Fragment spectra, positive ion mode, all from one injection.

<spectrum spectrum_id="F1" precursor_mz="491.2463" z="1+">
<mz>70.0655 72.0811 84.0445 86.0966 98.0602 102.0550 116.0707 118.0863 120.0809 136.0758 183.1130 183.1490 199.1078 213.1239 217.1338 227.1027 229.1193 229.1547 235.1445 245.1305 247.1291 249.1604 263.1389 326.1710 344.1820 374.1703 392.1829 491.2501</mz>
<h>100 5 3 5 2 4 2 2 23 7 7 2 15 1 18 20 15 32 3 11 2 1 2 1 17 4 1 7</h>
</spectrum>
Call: Small ions: 136.0758 C8H10NO+, 120.0809 C8H10N+, 86.0966 C5H12N+, 70.0655 C4H8N+. tR 5.4 min.

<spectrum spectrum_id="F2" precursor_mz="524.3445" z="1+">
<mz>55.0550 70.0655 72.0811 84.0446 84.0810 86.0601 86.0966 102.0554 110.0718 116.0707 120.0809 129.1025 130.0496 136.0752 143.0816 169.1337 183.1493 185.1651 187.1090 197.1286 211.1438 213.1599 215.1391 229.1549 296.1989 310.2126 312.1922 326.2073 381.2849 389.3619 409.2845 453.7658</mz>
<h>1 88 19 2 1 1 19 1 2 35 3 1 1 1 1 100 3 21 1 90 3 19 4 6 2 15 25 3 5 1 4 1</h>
<ann>"" "C4H8N+" "C4H10N+" "" "" "" "C5H12N+" "" "" "C5H10NO2+" "" "" "" "" "" "C9H17N2O+" "" "C10H21N2O+" "" "C10H17N2O2+" "" "C11H21N2O2+" "" "C11H21N2O3+" "" "C16H28N3O3+" "C15H26N3O4+" "" "" "" "" ""</ann>
</spectrum>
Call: Tentatively CC(C)CC(NC(=O)C(N)C(C)C)C(=O)N1CCCC1C(=O)NC(C(=O)N1CCCC1C(=O)O)C(C)C or a related isomer (C26H45N5O6, [M+H]+). Likely class: Polypeptides. tR 5.4 min.
Possible structures for C26H45N5O6 [M+H]+ (probability): CC(C)CC(NC(=O)C(N)C(C)C)C(=O)N1CCCC1C(=O)NC(C(=O)N1CCCC1C(=O)O)C(C)C, p=0.61; CCC(C)C(NC(=O)C(N)C(C)C)C(=O)N1CCCC1C(=O)NC(C(=O)N1CCCC1C(=O)O)C(C)C (in silico), p=0.03; none of these, p=0.36

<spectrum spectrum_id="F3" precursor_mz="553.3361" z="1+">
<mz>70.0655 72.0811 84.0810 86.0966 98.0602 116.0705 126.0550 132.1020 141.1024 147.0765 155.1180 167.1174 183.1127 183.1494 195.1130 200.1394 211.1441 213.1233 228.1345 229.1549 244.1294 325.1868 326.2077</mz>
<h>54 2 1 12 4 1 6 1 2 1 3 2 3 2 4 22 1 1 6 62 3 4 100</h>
<ann>"C4H8N+" "" "" "C5H12N+" "C5H8NO+" "" "C6H8NO2+" "" "" "" "" "" "" "" "C10H15N2O2+" "C9H18N3O2+" "" "" "C10H18N3O3+" "C11H21N2O3+" "" "C15H25N4O4+" "C16H28N3O4+"</ann>
</spectrum>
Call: Tentatively CCC(C)C(NC(=O)C(N)CC(N)=O)C(=O)N1CCCC1C(=O)N1CCCC1C(=O)NC(CC(C)C)C(=O)O or a related isomer (C26H44N6O7, [M+H]+). This scan alone may not settle the call. tR 5.4 min.
Possible structures for C26H44N6O7 [M+H]+ (probability): CCC(C)C(NC(=O)C(N)CC(N)=O)C(=O)N1CCCC1C(=O)N1CCCC1C(=O)NC(CC(C)C)C(=O)O, p=0.30; CCC(C)C(NC(=O)C1CCCN1C(=O)C1CCCN1C(=O)C(NC(=O)C(N)CC(N)=O)C(C)CC)C(=O)O (in silico), p=0.09; none of these, p=0.61

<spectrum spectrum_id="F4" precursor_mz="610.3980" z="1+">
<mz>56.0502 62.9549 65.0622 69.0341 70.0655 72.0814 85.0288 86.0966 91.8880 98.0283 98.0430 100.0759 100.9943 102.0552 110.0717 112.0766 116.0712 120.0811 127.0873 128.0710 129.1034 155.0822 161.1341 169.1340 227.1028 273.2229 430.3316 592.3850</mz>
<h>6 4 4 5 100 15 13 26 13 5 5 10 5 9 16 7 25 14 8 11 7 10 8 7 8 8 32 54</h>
<ann>"C3H6N+" "" "" "C4H5O+" "C4H8N+" "C4H10N+" "C4H5O2+" "C5H12N+" "" "" "" "C5H10NO+" "" "C4H8NO2+" "" "C6H10NO+" "C5H10NO2+" "C8H10N+" "" "C6H10NO2+" "" "" "" "" "" "" "C27H44NO3+" "C33H54NO8+ (H2O lost)"</ann>
</spectrum>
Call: Best ion formula, uncertain: C33H56NO9+. This scan alone may not settle the call. tR 5.4 min.

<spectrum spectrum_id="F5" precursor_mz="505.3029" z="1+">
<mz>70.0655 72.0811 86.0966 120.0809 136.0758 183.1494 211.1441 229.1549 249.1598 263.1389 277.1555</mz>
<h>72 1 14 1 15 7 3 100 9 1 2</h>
<ann>"C4H8N+" "" "C5H12N+" "" "C8H10NO+" "C10H19N2O+" "" "C11H21N2O3+" "C14H21N2O2+" "" ""</ann>
</spectrum>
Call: Tentatively CCC(C)C(NC(=O)C1CCCN1C(=O)C(NC(=O)C(N)Cc1ccc(O)cc1)C(C)CC)C(=O)O or a related isomer (C26H40N4O6, [M+H]+). tR 5.4 min.

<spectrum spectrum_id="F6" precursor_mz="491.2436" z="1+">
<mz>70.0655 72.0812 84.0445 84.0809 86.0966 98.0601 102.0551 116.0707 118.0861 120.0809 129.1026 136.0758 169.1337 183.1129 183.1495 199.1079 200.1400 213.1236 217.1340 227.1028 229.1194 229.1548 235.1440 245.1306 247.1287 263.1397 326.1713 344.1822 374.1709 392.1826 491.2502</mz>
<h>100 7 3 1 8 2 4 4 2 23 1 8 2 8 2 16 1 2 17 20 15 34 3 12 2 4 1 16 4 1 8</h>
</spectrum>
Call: Small ions: 136.0758 C8H10NO+, 120.0809 C8H10N+, 86.0966 C5H12N+, 72.0812 C4H10N+, 70.0655 C4H8N+. tR 5.4 min.

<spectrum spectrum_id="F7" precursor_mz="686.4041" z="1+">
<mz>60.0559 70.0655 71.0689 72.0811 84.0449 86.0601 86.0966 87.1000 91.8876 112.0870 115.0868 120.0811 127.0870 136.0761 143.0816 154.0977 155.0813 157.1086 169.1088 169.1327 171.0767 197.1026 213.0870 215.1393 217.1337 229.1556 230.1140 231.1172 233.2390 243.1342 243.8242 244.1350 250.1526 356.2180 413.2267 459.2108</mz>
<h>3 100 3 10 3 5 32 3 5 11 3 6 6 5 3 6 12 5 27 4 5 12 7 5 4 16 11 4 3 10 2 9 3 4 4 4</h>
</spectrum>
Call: Small ions: 171.0767 C7H11N2O3+, 169.1088 C7H13N4O+, 157.1086 C6H13N4O+, 155.0813 C7H11N2O2+, 154.0977 C7H12N3O+, 136.0761 C8H10NO+, 127.0870 C6H11N2O+, 120.0811 C8H10N+, 112.0870 C5H10N3+, 86.0966 C5H12N+, 86.0601 C4H8NO+, 72.0811 C4H10N+, 70.0655 C4H8N+. tR 5.4 min.

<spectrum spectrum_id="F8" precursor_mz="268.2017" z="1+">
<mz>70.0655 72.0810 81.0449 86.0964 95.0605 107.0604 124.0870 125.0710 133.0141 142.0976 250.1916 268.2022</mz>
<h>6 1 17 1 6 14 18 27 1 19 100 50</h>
<ann>"C4H8N+" "" "C4H5N2+" "" "C5H7N2+" "C6H7N2+" "C6H10N3+" "C6H9N2O+" "" "C6H12N3O+" "C14H24N3O+ (H2O lost)" "C14H26N3O2+ (precursor)"</ann>
</spectrum>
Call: [M+H]+ of C14H25N3O2; best candidate, uncertain: CCCCCCCC(=O)NC(CO)Cc1cnc[nH]1. Likely class: Fatty Acyls. tR 5.4 min.
Possible structures for C14H25N3O2 [M+H]+ (probability): CCCCCCCC(=O)NC(CO)Cc1cnc[nH]1, p=0.63; none of these, p=0.37

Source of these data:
Source given for the study: 818|Bacteroides thetaiotaomicron
Instrument: Q Exactive
Medium: PSB
Time: 0 h
Extract: C18 SPE, methanol-water (1:1)
Treatment: Ketchup extract
Method: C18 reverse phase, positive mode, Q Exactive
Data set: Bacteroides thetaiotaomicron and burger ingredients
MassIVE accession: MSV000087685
